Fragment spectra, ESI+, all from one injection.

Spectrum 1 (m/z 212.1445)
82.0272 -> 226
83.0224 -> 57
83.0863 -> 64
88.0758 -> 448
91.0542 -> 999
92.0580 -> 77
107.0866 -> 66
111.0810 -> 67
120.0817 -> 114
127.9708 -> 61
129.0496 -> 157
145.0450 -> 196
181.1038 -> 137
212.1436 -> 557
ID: [M+H]+ of C15H17N, probably dibemethine, CN(Cc1ccccc1)Cc1ccccc1. Retention time: 1.8 min.

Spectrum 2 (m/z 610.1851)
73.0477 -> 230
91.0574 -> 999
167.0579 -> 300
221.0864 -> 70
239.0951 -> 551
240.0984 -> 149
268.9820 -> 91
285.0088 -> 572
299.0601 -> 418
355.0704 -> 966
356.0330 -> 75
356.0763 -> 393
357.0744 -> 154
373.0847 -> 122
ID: Reads as siloxane background ion. (p = 0.95). Retention time: 2.1 min.

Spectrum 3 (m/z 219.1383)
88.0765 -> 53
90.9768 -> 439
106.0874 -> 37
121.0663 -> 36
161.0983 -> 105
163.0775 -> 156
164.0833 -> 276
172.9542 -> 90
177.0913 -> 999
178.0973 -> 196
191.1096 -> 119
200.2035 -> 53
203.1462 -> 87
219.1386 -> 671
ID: Likely formula C14H18O2 ([M+H]+, ion C14H19O2+). (p = 0.71). Retention time: 1.9 min.
Fragment ions: 163.0775 C10H11O2+ loss of C4H8; 177.0913 C11H13O2+ loss of C3H6; 219.1386 C14H19O2+ (precursor)
Structure candidates for C14H18O2 [M+H]+, most likely first: 2,2,7,7-tetramethyl-3,6-dihydrofuro[3,2-g][1]benzofuran, CC1(C)Cc2ccc3c(c2O1)OC(C)(C)C3 (37%); 2,2-dimethyl-7-(2-methylprop-2-enoxy)-3H-1-benzofuran, C=C(C)COc1cccc2c1OC(C)(C)C2 (16%); 3,8-dimethyl-2,3,4,7,8,9-hexahydropyrano[2,3-g]chromene, CC1COc2cc3c(cc2C1)OCC(C)C3 (6%); something else (41%)

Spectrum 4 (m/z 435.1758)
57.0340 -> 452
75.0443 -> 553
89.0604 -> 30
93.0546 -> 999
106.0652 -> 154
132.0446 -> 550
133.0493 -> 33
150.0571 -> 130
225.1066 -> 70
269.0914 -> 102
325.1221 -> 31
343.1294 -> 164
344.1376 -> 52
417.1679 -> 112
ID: Tentative composition C21H27N2O8+. (p = 0.63). Retention time: 2.2 min.
Fragment ions: 57.0340 C3H5O+; 75.0443 C3H7O2+; 93.0546 C3H9O3+; 106.0652 C7H8N+; 132.0446 C8H6NO+; 150.0571 C8H8NO2+; 225.1066 C7H17N2O6+; 269.0914 C15H13N2O3+; 343.1294 C18H19N2O5+ loss of C3H8O3; 417.1679 C21H25N2O7+ loss of H2O
Structure candidates for C21H26N2O8 [M+H]+, most likely first: O=C(Nc1ccc(Cc2ccc(NC(=O)OCC(O)CO)cc2)cc1)OCC(O)CO (in silico) (18%); something else (82%)

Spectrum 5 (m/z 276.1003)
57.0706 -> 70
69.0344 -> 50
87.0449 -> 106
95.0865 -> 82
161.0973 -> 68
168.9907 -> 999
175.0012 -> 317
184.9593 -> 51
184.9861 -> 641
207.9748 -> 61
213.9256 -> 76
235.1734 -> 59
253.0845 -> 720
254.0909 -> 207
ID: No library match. No confident formula. Low-mass fragments fit 95.0865 C7H11+, 87.0449 C4H7O2+, 57.0706 C4H9+. Retention time: 2.4 min.

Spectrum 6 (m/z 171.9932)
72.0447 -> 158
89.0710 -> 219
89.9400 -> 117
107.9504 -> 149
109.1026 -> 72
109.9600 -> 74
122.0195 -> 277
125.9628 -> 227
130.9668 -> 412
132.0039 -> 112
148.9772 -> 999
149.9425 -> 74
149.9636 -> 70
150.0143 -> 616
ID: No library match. No confident formula. Retention time: 1.4 min.

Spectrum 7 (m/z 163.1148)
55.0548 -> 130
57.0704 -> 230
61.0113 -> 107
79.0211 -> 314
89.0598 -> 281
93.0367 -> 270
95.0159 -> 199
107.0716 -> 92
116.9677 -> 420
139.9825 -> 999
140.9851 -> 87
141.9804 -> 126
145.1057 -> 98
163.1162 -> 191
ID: Tentative composition C8H19OS+. This spectrum alone may not be enough to confirm it. Some main peaks are unassigned, so the spectrum may be mixed. Retention time: 2.1 min.

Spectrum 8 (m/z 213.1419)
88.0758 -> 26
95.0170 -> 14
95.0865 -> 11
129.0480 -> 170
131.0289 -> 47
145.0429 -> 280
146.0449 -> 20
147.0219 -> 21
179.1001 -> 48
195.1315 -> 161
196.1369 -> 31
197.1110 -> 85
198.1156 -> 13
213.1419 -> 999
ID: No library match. No confident formula. Neutral losses: H2O to 195.1315. Retention time: 2.3 min.

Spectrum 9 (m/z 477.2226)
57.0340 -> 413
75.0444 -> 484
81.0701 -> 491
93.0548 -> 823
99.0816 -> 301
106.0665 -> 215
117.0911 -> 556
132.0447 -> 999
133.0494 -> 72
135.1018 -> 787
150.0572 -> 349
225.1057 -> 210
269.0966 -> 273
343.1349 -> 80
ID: Likely formula C24H32N2O8 ([M+H]+, ion C24H33N2O8+). (p = 0.73). Retention time: 2.4 min.
Fragment ions: 57.0340 C3H5O+; 75.0444 C3H7O2+; 81.0701 C6H9+; 93.0548 C3H9O3+; 99.0816 C6H11O+; 106.0665 C7H8N+; 117.0911 C6H13O2+; 132.0447 C8H6NO+; 135.1018 C6H15O3+; 269.0966 C8H17N2O8+; 343.1349 C23H19O3+

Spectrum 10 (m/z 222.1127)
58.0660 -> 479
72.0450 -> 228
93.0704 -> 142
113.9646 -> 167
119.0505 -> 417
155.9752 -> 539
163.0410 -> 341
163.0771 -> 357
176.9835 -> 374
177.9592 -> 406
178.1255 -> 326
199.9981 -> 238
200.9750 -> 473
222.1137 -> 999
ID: Likely formula C12H15NO3 ([M+H]+, ion C12H16NO3+). Retention time: 1.6 min.

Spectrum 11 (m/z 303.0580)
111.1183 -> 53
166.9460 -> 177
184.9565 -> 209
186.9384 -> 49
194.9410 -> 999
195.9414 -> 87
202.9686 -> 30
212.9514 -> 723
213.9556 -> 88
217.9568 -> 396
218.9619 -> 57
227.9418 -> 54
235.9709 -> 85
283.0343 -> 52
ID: Reads as inorganic or metal-containing ion. (p = 0.80). Retention time: 2.3 min.

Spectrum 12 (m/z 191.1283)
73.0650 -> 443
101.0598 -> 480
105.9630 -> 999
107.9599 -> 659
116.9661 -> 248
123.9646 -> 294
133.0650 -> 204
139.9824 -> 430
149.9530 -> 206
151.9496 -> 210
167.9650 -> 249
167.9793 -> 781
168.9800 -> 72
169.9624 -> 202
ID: Ion formula C9H19O4+; adduct and structure open. Another ion of the same compound would help confirm this. Some main peaks are unassigned, so the spectrum may be mixed. Retention time: 1.6 min.

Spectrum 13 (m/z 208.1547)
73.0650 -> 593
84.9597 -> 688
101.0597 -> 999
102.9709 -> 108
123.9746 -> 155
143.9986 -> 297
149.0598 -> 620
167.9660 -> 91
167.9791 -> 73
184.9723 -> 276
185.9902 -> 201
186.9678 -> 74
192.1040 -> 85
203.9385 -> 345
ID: Likely formula C9H18O4 ([M+NH4]+, ion C9H22NO4+). Some main peaks are unassigned, so the spectrum may be mixed. Retention time: 1.6 min.

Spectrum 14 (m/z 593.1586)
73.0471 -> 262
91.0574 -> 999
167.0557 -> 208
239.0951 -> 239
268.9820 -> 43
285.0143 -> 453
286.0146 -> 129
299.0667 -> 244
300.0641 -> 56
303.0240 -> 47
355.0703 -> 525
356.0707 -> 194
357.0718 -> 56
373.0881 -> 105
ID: Reads as siloxane background ion. (p = 0.95). Retention time: 1.4 min.

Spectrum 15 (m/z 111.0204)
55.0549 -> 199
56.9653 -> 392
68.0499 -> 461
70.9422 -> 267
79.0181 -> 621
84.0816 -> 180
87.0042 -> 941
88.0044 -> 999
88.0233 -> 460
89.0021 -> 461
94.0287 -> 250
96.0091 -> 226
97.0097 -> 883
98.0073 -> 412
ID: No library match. No confident formula. Low-mass fragments fit 96.0091 C4H2NO2+. Retention time: 1.3 min.

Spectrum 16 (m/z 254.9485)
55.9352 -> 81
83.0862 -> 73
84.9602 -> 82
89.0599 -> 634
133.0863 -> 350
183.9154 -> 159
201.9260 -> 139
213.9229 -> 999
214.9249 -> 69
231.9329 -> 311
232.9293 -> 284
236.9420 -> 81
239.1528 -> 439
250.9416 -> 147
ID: Reads as inorganic or metal-containing ion. This scan alone may not settle the call. (p = 0.78). Retention time: 1.3 min.

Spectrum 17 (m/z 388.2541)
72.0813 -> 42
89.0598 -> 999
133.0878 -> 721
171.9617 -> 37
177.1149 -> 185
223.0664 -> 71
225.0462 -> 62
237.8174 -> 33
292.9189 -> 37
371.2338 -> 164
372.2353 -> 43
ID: [M+NH4]+ of C16H34O9, probably Octaethylene glycol, OCCOCCOCCOCCOCCOCCOCCOCCO. Class: Organooxygen compounds. (p = 0.89). Retention time: 1.7 min.
Fragment ions: 89.0598 C4H9O2+ (piece *CCOCCO); 133.0878 C6H13O3+ (piece *CCOCCOCCO)
Structure candidates for C16H34O9 [M+NH4]+, most likely first: Octaethylene glycol, OCCOCCOCCOCCOCCOCCOCCOCCO (89%); something else (11%)

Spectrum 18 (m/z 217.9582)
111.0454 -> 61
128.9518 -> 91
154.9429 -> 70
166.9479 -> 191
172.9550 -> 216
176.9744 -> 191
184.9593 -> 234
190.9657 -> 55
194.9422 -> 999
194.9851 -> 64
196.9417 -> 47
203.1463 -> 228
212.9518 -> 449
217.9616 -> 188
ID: Reads as inorganic or metal-containing ion. (p = 0.80). Retention time: 1.7 min.

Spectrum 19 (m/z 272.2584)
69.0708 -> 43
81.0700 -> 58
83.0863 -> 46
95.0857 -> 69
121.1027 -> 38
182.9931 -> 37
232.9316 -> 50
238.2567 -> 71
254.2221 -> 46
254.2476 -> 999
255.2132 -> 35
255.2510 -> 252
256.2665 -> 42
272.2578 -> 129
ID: Likely formula C16H33NO2 ([M+H]+, ion C16H34NO2+). (p = 0.86). Retention time: 2.3 min.
Fragment ions: 69.0708 C5H9+; 81.0700 C6H9+; 83.0863 C6H11+; 95.0857 C7H11+; 254.2476 C16H32NO+ loss of H2O; 272.2578 C16H34NO2+ (precursor)

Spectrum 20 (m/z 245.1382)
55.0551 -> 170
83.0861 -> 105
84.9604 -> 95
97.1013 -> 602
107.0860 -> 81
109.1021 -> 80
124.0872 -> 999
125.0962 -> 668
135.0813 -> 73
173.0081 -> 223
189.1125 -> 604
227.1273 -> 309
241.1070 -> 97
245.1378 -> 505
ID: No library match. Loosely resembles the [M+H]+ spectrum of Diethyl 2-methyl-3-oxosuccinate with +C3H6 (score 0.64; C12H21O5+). Formula candidates: C12H21O5+ (score 0.89, explains 79%); C13H17N4O+ (score 0.08, explains 76%). Top candidate: [M+H]+ of C12H20O5. Assuming C12H21O5+: assigned ions: 227.1273 C12H19O4+, 189.1125 C9H17O4+, 135.0813 C9H11O+, 125.0962 C8H13O+, 109.1021 C8H13+, 107.0860 C8H11+, 97.1013 C7H13+, 83.0861 C6H11+, 55.0551 C4H7+. Neutral losses: H2O to 227.1273, C6H10O5 to 83.0861. Retention time: 2.0 min.

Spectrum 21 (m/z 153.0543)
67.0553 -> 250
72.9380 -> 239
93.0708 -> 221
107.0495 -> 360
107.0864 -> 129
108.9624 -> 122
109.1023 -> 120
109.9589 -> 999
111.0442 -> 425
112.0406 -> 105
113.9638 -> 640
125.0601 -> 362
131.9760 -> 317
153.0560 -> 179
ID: Tentative composition C8H9O3+. Retention time: 1.2 min.

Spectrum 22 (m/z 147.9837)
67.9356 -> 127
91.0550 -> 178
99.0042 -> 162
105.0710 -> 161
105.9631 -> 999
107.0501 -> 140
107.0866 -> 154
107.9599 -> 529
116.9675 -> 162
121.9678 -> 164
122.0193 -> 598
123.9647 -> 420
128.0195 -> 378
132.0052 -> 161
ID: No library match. No confident formula. Retention time: 1.8 min.

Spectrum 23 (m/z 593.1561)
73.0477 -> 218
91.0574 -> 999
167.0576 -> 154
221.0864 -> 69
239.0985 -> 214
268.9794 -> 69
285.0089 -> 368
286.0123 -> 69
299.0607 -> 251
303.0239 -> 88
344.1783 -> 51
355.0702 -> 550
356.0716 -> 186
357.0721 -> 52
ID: Reads as siloxane background ion. (p = 0.95). Retention time: 2.3 min.

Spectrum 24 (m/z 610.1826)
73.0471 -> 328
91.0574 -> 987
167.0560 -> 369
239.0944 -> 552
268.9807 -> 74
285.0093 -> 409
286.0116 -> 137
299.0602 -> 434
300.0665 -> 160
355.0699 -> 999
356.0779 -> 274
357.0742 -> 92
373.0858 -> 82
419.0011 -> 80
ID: Reads as siloxane background ion. (p = 0.95). Retention time: 1.2 min.

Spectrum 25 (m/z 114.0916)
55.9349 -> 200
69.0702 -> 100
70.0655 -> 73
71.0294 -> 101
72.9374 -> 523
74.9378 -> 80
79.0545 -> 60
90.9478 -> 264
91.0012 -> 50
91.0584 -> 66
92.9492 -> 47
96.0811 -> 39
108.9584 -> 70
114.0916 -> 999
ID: Likely formula C6H11NO ([M+H]+, ion C6H12NO+). Retention time: 1.4 min.

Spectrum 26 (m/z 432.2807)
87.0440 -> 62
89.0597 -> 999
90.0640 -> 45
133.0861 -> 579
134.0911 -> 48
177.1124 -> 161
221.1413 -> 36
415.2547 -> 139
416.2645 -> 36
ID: [M+NH4]+ of C18H38O10, probably Nonaethylene glycol, OCCOCCOCCOCCOCCOCCOCCOCCOCCO. (p = 0.88). Retention time: 1.8 min.
Fragment ions: 87.0440 C4H7O2+; 89.0597 C4H9O2+ (piece *CCOCCO); 133.0861 C6H13O3+ (piece *CCOCCOCCO); 177.1124 C8H17O4+ (piece *CCOCCOCCOCCO); 415.2547 C18H39O10+ loss of NH3
Structure candidates for C18H38O10 [M+NH4]+, most likely first: Nonaethylene glycol, OCCOCCOCCOCCOCCOCCOCCOCCOCCO (88%); something else (12%)

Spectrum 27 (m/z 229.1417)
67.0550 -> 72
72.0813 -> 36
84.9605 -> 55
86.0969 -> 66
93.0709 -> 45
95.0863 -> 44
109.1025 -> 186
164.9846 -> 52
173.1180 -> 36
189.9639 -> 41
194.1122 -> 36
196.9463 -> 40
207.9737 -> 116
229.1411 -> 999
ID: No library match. No confident formula. Low-mass fragments fit 95.0863 C7H11+, 86.0969 C5H12N+, 72.0813 C4H10N+, 67.0550 C5H7+. Commonly read as 86.0969 (leucine or isoleucine immonium), though other structures fit. Retention time: 2.0 min.

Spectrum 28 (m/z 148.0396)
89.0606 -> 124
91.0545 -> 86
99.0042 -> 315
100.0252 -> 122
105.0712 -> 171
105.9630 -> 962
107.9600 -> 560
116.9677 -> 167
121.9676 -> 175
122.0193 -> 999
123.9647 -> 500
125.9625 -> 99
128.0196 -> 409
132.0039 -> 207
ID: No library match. No confident formula. Retention time: 1.1 min.

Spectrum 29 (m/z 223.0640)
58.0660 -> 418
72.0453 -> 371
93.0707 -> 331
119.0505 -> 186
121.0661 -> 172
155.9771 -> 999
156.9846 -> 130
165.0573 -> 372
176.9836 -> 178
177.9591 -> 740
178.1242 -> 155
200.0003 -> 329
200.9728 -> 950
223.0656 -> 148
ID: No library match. No confident formula. Low-mass fragments fit 93.0707 C7H9+, 58.0660 C3H8N+. Retention time: 1.1 min.

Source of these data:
MS platform: Q-Exactive
Sample: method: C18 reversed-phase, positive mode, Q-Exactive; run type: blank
Study: Mouse Blood Metabolites
Tags: Mouse, Blood
